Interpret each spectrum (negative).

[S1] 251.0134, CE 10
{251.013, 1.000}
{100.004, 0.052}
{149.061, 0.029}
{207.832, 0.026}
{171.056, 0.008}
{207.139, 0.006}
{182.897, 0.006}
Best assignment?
Losses from the precursor: SO3 to 171.056. By mass alone: 100.004 C3H2NO3-.

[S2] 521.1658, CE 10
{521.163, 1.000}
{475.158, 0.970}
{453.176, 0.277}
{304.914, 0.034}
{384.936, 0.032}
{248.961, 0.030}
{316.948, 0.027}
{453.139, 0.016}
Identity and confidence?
Losses from the precursor: CH2O2 to 475.158. Tentative formulas, best first: C20H29N2O14- (77% of fragment height).

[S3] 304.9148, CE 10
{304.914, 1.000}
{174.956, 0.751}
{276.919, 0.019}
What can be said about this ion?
Reads as inorganic or metal-containing ion.

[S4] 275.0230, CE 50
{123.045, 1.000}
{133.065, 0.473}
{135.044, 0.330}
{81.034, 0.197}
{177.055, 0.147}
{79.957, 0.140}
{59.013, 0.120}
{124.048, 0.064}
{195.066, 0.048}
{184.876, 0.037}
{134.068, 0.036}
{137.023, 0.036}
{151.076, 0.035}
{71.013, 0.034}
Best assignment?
Ion C10H11O7S-, likely [M-H]- of C10H12O7S; structure open.
Peak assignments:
- 195.066 = C10H11O4- (loss of SO3)
- 177.055 = C10H9O3- (loss of H2O4S)
- 135.044 = C8H7O2- (loss of C2H4O5S)
- 133.065 = C9H9O- (loss of CH2O6S)
- 123.045 = C7H7O2- (loss of C3H4O5S)
- 81.034 = C5H5O- (loss of C5H6O6S)
- 59.013 = C2H3O2-
Ranked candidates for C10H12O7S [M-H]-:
- O=C(O)CCCc1cc(O)cc(OS(=O)(=O)O)c1 (in silico) (0.20)
- not listed (0.80)

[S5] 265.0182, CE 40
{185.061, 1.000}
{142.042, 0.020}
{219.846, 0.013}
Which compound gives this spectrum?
Ion C12H9O5S-, likely [M-H]- of C12H10O5S; structure open.
Peak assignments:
- 185.061 = C12H9O2- (loss of SO3)

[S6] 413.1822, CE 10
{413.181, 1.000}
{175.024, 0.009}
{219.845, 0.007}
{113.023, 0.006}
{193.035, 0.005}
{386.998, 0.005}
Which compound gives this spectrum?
Ion C20H29O9-, likely [M-H]- of C20H30O9; structure open.
Peak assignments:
- 413.181 = C20H29O9- precursor
- 193.035 = C6H9O7-
- 175.024 = C6H7O6-
- 113.023 = C5H5O3-

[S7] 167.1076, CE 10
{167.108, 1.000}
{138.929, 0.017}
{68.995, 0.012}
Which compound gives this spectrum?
Ion formula probably C10H15O2-. A better scan would help confirm this.

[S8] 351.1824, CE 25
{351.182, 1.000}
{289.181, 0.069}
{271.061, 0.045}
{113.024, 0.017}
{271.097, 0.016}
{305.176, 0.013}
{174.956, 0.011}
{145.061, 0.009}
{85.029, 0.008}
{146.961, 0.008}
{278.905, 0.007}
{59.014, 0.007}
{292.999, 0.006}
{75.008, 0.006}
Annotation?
Losses from the precursor: CH2O2 to 305.176. By mass alone: 145.061 C5H9N2O3-, 113.024 C5H5O3-, 85.029 C4H5O2-, 75.008 C2H3O3-, 59.014 C2H3O2-. Often a marker: 113.024 (hexuronic acid or hexose fragment); isomers are possible.

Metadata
Source given for the study: Homo sapiens
Study: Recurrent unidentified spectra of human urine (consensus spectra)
